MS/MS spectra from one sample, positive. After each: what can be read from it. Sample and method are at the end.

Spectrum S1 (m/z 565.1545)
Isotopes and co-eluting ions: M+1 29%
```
271.097 <999> <C16H15O4+>
433.159 <435>
```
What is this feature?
Ion formula probably C26H29O14+. (p = 0.85). Eluted at 45.3 min. Collision energy 35.

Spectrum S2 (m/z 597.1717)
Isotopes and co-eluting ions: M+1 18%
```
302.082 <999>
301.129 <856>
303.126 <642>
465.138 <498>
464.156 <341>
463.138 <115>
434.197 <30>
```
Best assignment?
Ion formula probably C27H31O15+. The selected precursor is its M+2 isotope peak. Eluted at 46.1 min. Collision energy 35.

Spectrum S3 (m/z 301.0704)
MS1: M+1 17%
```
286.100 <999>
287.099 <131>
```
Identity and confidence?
Composition C16H13O6+; not identified further. This scan alone may not settle the call. Much of the strong signal is not assigned to this ion. Eluted at 46.1 min. Collision energy 35.

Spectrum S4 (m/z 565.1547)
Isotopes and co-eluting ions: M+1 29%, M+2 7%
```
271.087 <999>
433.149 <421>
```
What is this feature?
Ion formula probably C26H29O14+. This scan alone may not settle the call. Much of the strong signal is not assigned to this ion. Eluted at 45.7 min. Collision energy 35.

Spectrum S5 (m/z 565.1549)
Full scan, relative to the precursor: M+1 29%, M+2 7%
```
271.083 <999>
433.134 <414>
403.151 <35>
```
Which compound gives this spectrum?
Ion formula probably C26H29O14+. This scan alone may not settle the call. Eluted at 46.2 min. Collision energy 35.

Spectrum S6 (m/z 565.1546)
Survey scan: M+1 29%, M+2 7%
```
271.061 <999> <C15H11O5+>
433.084 <417>
```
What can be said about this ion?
Composition C26H29O14+; not identified further. (p = 0.97). Eluted at 45.7 min. Collision energy 35.
Structure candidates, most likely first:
  Apiin, O=c1cc(-c2ccc(O)cc2)oc2cc(OC3OC(CO)C(O)C(O)C3OC3OCC(O)(CO)C3O)cc(O)c12 as [M+H]+, p=27%
  Pelargonidin 3-lathyroside, OCC1OC(Oc2cc3c(O)cc(O)cc3[o+]c2-c2ccc(O)cc2)C(OC2OCC(O)C(O)C2O)C(O)C1O as [M]+, p=7%
  none of these, p=66%

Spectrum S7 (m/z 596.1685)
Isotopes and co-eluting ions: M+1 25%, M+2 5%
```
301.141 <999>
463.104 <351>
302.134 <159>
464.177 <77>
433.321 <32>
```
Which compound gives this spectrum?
Ion formula probably C27H31O15+. The selected precursor is its M+1 isotope peak. Eluted at 46.4 min. Collision energy 35.

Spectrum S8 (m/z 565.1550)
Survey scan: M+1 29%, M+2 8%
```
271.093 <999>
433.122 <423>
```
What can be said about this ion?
Ion formula probably C26H29O14+. This scan alone may not settle the call. Much of the strong signal is not assigned to this ion. Eluted at 46.1 min. Collision energy 35.

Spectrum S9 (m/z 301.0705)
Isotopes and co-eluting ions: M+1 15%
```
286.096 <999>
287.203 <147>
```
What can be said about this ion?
Composition C16H13O6+; not identified further. This scan alone may not settle the call. Much of the strong signal is not assigned to this ion. Eluted at 46.1 min. Collision energy 35.

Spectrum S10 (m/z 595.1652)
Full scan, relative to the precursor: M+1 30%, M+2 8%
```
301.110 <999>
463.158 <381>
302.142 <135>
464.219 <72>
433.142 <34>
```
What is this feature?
Ion formula probably C27H31O15+. This scan alone may not settle the call. Eluted at 46.5 min. Collision energy 35.

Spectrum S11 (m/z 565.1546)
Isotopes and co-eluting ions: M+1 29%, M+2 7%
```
271.103 <999> <C9H19O9+>
433.154 <380>
```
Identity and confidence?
Ion formula probably C26H29O14+. (p = 0.54). Eluted at 45.6 min. Collision energy 35.

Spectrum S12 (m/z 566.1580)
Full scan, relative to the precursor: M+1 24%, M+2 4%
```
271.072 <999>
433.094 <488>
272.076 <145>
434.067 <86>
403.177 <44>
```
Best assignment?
Ion formula probably C26H29O14+. The selected precursor is its M+1 isotope peak. Eluted at 45.3 min. Collision energy 35.

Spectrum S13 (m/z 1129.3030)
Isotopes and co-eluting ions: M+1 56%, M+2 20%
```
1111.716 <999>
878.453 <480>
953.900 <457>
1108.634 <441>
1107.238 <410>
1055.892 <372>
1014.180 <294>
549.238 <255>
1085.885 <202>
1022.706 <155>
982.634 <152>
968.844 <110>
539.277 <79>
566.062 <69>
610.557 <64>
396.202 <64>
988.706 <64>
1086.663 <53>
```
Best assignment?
Composition C52H57O28+; not identified further. Another ion of the same compound would help confirm this. Much of the strong signal is not assigned to this ion. Eluted at 45.7 min. Collision energy 35.

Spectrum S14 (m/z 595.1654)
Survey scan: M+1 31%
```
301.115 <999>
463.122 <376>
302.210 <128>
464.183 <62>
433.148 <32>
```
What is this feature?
Ion formula probably C27H31O15+. This scan alone may not settle the call. Eluted at 46.0 min. Collision energy 35.

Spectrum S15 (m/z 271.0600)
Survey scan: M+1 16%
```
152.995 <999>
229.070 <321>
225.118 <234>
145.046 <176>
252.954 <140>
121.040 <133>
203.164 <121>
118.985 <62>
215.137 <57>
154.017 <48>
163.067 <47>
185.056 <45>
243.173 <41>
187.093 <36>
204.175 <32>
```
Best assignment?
Ion formula probably C15H11O5+. This scan alone may not settle the call. Much of the strong signal is not assigned to this ion. Eluted at 45.4 min. Collision energy 35.

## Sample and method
Listed for the study as a whole: Petroselinum crispum, blank sample
Instrument: LTQ-FT (Thermo Fisher Scientific)
This injection: cultivar: Paramount; tissue: shoot; organism: Petroselinum crispum; treatment: cultivation shelf grown, 34S labeled
Study: LC-MS analysis of parsley
Accession: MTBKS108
